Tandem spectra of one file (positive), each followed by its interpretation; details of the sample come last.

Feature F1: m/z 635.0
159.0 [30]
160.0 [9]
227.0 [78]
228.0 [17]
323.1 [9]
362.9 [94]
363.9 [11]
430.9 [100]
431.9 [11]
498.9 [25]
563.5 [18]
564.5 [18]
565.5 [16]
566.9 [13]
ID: Reads as inorganic or metal-containing ion. RT = 20.0 min

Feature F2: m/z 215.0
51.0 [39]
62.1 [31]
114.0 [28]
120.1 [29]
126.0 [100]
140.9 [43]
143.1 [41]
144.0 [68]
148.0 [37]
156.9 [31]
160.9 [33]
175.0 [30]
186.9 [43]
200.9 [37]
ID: Reads as inorganic or metal-containing ion. RT = 20.4 min

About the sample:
Study organism: Microbial and fungal isolates from lichen
Mass spectrometer: maXis
Material: agar culture extract
Project: Lichen isolates
